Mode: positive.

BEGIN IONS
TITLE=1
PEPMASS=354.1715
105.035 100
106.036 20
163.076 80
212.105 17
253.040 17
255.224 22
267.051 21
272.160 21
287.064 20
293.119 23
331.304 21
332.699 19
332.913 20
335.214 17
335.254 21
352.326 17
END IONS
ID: Tentative composition C21H24NO4+. A better scan would help confirm this. Retention time: 6.1 min.
Peaks:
- 293.119: C19H17O3+ (loss of C2H7NO)
- 272.160: C17H22NO2+ (loss of C4H2O2)
- 212.105: C14H14NO+
- 163.076: C10H11O2+
- 105.035: C7H5O+

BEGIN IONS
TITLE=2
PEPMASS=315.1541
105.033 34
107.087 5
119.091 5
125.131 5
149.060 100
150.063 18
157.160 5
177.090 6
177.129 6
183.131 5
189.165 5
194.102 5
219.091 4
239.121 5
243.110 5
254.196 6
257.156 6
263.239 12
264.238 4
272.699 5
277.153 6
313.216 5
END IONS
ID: Tentative composition C17H24NaO4+. Retention time: 6.2 min.
Peaks:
- 239.121: C11H20NaO4+ (loss of C6H4)
- 189.165: C14H21+
- 177.090: C11H13O2+
- 149.060: C9H9O2+
- 125.131: C9H17+
- 105.033: C7H5O+
Possible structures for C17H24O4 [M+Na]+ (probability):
- 2-octanoyloxyethyl benzoate, CCCCCCCC(=O)OCCOC(=O)c1ccccc1, p=19%
- 2-(2-ethylhexanoyloxy)ethyl benzoate, CCCCC(CC)C(=O)OCCOC(=O)c1ccccc1, p=5%
- other, p=76%

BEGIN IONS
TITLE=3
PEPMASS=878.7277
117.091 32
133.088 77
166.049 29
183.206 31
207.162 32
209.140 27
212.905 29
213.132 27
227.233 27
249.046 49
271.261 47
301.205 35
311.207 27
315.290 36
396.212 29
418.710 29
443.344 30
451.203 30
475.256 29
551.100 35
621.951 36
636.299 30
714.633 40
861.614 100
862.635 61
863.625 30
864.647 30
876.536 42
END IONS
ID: Tentative composition C56H96NO6+. A better scan would help confirm this. Retention time: 6.8 min.

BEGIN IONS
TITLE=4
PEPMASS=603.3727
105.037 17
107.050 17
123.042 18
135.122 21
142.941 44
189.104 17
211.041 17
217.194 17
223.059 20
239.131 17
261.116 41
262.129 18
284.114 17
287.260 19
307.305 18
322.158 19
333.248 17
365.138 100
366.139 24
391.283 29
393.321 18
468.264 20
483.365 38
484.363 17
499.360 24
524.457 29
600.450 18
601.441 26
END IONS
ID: Tentative composition C28H59O11S+. This ion alone may not settle the call. Retention time: 7.5 min.

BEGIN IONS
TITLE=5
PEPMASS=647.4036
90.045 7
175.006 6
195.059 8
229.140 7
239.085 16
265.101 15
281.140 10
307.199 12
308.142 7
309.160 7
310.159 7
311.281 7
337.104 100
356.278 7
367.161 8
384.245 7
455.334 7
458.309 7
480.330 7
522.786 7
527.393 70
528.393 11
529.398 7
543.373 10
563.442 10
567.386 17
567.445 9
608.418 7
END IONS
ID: Tentative composition C30H63O12S+. This ion alone may not settle the call. Retention time: 7.5 min.

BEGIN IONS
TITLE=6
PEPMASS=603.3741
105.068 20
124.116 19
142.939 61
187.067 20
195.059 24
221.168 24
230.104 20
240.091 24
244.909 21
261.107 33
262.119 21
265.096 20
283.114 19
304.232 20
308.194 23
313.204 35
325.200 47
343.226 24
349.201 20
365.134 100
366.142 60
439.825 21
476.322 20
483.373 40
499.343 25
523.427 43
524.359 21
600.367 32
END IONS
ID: Tentative composition C28H59O11S+. This ion alone may not settle the call. Retention time: 7.5 min.

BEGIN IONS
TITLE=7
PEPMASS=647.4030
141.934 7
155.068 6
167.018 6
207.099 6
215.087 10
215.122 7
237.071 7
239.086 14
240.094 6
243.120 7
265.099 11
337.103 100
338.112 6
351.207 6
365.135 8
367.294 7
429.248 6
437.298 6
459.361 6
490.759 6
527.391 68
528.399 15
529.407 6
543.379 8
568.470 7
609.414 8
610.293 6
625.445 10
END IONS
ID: Tentative composition C30H63O12S+. This ion alone may not settle the call. Retention time: 7.6 min.

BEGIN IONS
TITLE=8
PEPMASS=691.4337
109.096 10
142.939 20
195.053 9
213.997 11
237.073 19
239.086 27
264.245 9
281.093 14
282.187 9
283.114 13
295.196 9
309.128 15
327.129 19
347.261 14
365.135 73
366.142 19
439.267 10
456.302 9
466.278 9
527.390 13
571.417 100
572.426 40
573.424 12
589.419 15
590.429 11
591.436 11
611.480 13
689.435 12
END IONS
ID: Tentative composition C34H68KO11+. This ion alone may not settle the call. Retention time: 7.6 min.
Peaks:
- 571.417: C32H59O8+
- 327.129: C12H23O10+
- 283.114: C14H19O6+
- 237.073: C12H13O5+
- 142.939: C2KO5+

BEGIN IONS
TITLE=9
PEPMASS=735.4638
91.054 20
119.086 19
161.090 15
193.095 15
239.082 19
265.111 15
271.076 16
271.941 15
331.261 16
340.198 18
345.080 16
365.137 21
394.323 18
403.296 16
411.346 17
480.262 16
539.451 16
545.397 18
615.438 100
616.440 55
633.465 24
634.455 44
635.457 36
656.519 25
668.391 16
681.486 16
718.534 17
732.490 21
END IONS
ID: Tentative composition C36H72KO12+. This ion alone may not settle the call. Retention time: 7.6 min.

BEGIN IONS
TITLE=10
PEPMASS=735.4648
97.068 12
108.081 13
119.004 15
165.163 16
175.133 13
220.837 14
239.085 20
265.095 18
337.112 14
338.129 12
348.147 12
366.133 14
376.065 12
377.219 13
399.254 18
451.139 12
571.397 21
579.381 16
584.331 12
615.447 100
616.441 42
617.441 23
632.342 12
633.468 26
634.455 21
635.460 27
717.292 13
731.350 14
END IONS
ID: Tentative composition C36H72KO12+. This ion alone may not settle the call. Retention time: 7.6 min.

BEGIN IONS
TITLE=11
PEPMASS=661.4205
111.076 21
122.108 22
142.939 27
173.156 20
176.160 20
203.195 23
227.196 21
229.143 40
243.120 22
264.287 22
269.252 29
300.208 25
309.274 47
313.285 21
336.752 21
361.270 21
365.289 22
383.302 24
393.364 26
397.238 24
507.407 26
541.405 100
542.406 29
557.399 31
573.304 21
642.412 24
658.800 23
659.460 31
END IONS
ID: Tentative composition C31H65O12S+. This ion alone may not settle the call. Retention time: 8.2 min.

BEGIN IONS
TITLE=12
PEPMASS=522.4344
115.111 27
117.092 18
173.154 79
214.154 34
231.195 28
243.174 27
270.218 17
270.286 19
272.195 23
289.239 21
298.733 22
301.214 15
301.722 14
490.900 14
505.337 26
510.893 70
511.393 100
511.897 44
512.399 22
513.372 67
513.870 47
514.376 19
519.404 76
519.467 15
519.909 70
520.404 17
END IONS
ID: Composition C28H60NO7+; not identified further. A better scan would help confirm this. Retention time: 8.3 min.

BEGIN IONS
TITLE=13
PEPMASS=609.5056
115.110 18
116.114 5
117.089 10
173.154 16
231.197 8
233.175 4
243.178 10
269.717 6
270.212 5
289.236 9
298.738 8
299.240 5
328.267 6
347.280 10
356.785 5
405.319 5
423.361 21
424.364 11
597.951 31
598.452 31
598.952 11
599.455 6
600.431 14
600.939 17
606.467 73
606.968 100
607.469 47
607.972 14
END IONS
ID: Tentative composition C32H69N2O8+. This ion alone may not settle the call. Retention time: 8.9 min.

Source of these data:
Organism: Homo sapiens
Instrument: maXis
Material: skin swab
Study: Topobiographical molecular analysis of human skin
